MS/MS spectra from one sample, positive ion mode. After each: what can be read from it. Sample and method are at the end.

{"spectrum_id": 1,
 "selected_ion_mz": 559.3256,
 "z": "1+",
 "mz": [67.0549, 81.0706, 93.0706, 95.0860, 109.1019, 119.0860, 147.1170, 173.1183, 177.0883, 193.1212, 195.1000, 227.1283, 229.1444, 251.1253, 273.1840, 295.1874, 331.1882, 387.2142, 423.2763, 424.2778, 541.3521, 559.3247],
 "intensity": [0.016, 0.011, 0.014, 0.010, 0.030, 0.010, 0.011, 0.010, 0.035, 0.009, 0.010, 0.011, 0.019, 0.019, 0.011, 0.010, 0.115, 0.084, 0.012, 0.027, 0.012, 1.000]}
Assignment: Ranked ion formulas (unconfirmed): C30H48NaO8+ (96% of fragment height). By mass alone: 173.1183 C9H17O3+, 147.1170 C11H15+, 119.0860 C9H11+, 109.1019 C8H13+, 95.0860 C7H11+, 93.0706 C7H9+, 81.0706 C6H9+, 67.0549 C5H7+. It comes off at 8.1 min.

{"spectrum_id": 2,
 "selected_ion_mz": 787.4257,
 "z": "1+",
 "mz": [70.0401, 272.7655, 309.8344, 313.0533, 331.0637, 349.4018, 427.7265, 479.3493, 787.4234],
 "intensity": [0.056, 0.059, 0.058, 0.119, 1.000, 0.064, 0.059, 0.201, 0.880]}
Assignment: Ion formula probably C41H64NaO13+. (p = 0.87). It comes off at 7.2 min.
Possible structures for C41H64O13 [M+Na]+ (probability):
- Momordin Ic, CC1(C)CCC2(C(=O)O)CCC3(C)C(=CCC4C5(C)CCC(OC6OC(C(=O)O)C(O)C(OC7OCC(O)C(O)C7O)C6O)C(C)(C)C5CCC43C)C2C1, p=0.27
- CC1(C)CCC2(C(=O)O)CCC3(C)C(=CCC4C5(C)CCC(OC6OC(C(=O)O)C(O)C(O)C6OC6OCC(O)C(O)C6O)C(C)(C)C5CCC43C)C2C1, p=0.18
- Narcissiflorine, CC1(C)CCC2(C(=O)O)CCC3(C)C(=CCC4C5(C)CCC(OC6OC(C(=O)O)C(OC7OC(CO)C(O)C7O)C(O)C6O)C(C)(C)C5CCC43C)C2C1, p=0.13
- CC1CCC2(C(=O)O)CCC3(C)C(=CCC4C5(C)CCC(OC6OC(C(=O)O)C(O)C(O)C6OC6OCC(O)C(O)C6O)C(C)(C)C5CCC43C)C2C1C, p=0.06
- not listed, p=0.36
Peak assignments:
- 787.4234 = C41H64NaO13+ (precursor)
- 479.3493 = C30H48NaO3+
- 331.0637 = C11H16NaO10+
- 313.0533 = C11H14NaO9+

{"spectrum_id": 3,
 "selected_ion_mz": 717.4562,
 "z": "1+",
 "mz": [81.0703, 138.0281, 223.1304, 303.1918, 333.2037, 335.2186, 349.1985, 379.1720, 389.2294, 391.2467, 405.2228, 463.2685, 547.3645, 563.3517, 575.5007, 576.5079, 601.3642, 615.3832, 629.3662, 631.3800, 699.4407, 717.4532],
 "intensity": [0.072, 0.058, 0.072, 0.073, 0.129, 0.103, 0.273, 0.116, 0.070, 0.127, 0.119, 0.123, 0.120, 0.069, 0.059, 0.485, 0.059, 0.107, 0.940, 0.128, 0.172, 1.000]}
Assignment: By mass alone: 81.0703 C6H9+. It comes off at 8.4 min.

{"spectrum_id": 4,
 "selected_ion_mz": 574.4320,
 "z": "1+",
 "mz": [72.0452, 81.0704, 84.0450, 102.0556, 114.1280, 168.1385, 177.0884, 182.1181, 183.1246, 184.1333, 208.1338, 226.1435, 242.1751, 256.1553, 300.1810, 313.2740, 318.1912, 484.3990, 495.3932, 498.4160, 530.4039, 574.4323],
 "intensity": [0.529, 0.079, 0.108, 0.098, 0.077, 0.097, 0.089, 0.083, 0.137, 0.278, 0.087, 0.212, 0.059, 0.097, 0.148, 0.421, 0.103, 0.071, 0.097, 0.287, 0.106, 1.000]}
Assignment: Ranked ion formulas (unconfirmed): C31H60NO8+ (91% of fragment height). The first would be C31H59NO8 as [M+H]+. Under C31H60NO8+: main product ions: 530.4039 C29H56NO7+, 498.4160 C29H56NO5+, 484.3990 C28H54NO5+, 318.1912 C15H28NO6+, 313.2740 C19H37O3+, 300.1810 C15H26NO5+, 256.1553 C13H22NO4+, 242.1751 C13H24NO3+, 226.1435 C12H20NO3+, 208.1338 C12H18NO2+, 184.1333 C10H18NO2+, 182.1181 C10H16NO2+, 168.1385 C10H18NO+, 114.1280 C7H16N+, 102.0556 C4H8NO2+, 84.0450 C4H6NO+, 81.0704 C6H9+, 72.0452 C3H6NO+. It comes off at 7.5 min.

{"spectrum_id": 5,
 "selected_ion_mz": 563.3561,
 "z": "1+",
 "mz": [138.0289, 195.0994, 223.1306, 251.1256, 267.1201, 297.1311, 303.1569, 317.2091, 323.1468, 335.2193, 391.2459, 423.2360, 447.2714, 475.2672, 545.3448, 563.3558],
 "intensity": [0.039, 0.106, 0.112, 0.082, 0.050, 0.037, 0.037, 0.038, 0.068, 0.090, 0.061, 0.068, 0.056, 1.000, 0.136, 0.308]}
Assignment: Ranked ion formulas (unconfirmed): C30H52NaO8+ (100% of fragment height). The first would be C30H52O8 as [M+Na]+. Under C30H52NaO8+: assigned ions: 545.3448 C30H50NaO7+, 475.2672 C25H40NaO7+, 447.2714 C24H40NaO6+, 391.2459 C21H36NaO5+, 335.2193 C18H32NaO4+, 323.1468 C15H24NaO6+, 267.1201 C12H20NaO5+, 251.1256 C12H20NaO4+, 223.1306 C11H20NaO3+, 195.0994 C9H16NaO3+. Precursor loses H2O to 545.3448. It comes off at 8.4 min.

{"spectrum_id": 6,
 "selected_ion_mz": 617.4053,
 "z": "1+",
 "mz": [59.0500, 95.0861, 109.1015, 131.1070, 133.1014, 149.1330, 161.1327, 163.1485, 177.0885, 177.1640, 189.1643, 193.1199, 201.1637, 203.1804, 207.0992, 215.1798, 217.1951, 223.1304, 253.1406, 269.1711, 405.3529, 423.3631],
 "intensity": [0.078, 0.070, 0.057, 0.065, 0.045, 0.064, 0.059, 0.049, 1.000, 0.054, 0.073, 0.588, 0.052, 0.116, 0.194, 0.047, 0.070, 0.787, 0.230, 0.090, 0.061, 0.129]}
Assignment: Ion formula C36H57O8+; adduct and structure open. This scan alone may not settle the call. Much of the strong signal is not assigned to this ion. It comes off at 7.4 min.

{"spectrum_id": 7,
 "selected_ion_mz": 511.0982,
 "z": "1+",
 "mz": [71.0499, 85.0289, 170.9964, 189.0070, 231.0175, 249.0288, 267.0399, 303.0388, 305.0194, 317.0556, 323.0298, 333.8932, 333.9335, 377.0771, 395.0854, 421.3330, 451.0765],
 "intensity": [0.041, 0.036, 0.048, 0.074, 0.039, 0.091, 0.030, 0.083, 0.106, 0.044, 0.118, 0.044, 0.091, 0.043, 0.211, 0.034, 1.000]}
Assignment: Ranked ion formulas (unconfirmed): C15H29O15P2+ (87% of fragment height); C20H25NaO12P+ (87% of fragment height). Precursor loses C2H4O2 to 451.0765. It comes off at 7.2 min.

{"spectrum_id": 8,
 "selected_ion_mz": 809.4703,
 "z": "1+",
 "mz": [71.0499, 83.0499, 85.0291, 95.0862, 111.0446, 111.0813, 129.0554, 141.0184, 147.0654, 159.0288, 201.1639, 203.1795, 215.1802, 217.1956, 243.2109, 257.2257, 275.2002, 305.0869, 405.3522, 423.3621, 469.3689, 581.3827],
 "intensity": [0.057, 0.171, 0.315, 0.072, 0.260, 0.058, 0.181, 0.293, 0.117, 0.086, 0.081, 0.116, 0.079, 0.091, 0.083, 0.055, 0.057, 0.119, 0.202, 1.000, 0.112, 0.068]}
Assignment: Ion C43H69O14+, likely [M+H]+ of C43H68O14; structure open. (p = 0.85). It comes off at 7.4 min.
Peak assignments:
- 581.3827 = C36H53O6+
- 469.3689 = C31H49O3+
- 423.3621 = C30H47O+
- 405.3522 = C30H45+
- 305.0869 = C12H17O9+
- 275.2002 = C18H27O2+
- 257.2257 = C19H29+
- 243.2109 = C18H27+
- 217.1956 = C16H25+
- 215.1802 = C16H23+
- 203.1795 = C15H23+
- 201.1639 = C15H21+
- 159.0288 = C6H7O5+
- 147.0654 = C6H11O4+
- 141.0184 = C6H5O4+
- 129.0554 = C6H9O3+
- 111.0813 = C7H11O+
- 111.0446 = C6H7O2+
- 95.0862 = C7H11+
- 85.0291 = C4H5O2+
- 83.0499 = C5H7O+
- 71.0499 = C4H7O+

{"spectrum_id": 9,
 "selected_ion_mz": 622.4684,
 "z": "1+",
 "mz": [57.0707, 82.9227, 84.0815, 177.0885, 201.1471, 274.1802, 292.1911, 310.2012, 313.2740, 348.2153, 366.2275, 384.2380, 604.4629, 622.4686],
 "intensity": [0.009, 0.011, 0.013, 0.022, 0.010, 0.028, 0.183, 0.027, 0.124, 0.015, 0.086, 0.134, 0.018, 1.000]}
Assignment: Ranked ion formulas (unconfirmed): C36H64NO7+ (81% of fragment height). Under C36H64NO7+: main product ions: 384.2380 C20H34NO6+, 366.2275 C20H32NO5+, 313.2740 C19H37O3+, 310.2012 C17H28NO4+, 292.1911 C17H26NO3+, 274.1802 C17H24NO2+, 84.0815 C5H10N+, 57.0707 C4H9+. It comes off at 7.6 min.

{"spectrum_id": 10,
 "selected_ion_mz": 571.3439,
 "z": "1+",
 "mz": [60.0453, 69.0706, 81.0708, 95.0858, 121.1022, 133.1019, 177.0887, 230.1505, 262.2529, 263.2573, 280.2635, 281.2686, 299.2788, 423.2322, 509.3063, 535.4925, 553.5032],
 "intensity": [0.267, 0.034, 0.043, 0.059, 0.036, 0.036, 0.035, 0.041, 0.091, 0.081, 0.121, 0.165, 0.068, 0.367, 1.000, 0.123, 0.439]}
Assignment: By mass alone: 95.0858 C7H11+, 60.0453 C2H6NO+. It comes off at 7.7 min.

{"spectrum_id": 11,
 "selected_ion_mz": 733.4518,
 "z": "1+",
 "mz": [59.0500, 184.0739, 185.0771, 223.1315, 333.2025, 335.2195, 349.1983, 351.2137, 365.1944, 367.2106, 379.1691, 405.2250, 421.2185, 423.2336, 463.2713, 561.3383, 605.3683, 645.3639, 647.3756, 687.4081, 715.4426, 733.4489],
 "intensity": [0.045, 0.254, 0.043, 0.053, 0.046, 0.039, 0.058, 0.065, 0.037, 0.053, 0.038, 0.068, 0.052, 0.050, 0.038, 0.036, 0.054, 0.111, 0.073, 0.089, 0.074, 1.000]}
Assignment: Ranked ion formulas (unconfirmed): C39H66NaO11+ (96% of fragment height). Precursor loses H2O to 715.4426, C2H6O to 687.4081. By mass alone: 59.0500 C3H7O+. It comes off at 7.9 min.

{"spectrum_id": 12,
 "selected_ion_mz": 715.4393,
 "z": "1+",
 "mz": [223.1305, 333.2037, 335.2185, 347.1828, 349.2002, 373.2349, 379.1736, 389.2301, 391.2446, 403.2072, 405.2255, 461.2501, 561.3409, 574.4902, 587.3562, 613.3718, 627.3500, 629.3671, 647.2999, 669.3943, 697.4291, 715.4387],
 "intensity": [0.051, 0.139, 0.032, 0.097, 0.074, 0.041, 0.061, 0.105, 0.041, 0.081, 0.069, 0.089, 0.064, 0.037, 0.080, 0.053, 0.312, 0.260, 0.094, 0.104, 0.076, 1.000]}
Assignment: Ion C39H64NaO10+, likely [M+Na]+ of C39H64O10; structure open. (p = 0.82). It comes off at 8.3 min.
Peak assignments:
- 715.4387 = C39H64NaO10+ (precursor)
- 697.4291 = C39H62NaO9+ loss of H2O
- 627.3500 = C34H52NaO9+ loss of C5H12O
- 461.2501 = C24H38NaO7+
- 391.2446 = C21H36NaO5+
- 389.2301 = C21H34NaO5+
- 373.2349 = C21H34NaO4+
- 347.1828 = C18H28NaO5+
- 335.2185 = C18H32NaO4+
- 333.2037 = C18H30NaO4+
- 223.1305 = C11H20NaO3+

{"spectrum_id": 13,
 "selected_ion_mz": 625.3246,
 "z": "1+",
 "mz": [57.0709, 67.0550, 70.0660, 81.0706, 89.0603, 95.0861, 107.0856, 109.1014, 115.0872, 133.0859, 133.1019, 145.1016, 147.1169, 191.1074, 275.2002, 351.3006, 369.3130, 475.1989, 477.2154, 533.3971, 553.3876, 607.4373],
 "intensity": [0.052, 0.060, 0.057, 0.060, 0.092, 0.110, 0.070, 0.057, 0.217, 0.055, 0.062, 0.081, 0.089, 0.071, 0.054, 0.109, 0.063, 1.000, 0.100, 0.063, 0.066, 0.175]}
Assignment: By mass alone: 147.1169 C11H15+, 145.1016 C11H13+, 133.1019 C10H13+, 115.0872 C5H11N2O+, 109.1014 C8H13+, 107.0856 C8H11+, 95.0861 C7H11+, 89.0603 C4H9O2+, 81.0706 C6H9+, 70.0660 C4H8N+, 67.0550 C5H7+. It comes off at 7.9 min.

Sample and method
Source: Melilotus officinalis
MS platform: Orbitrap Fusion
Sample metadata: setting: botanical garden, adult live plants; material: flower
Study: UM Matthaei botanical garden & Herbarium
Tags: Plant peptides
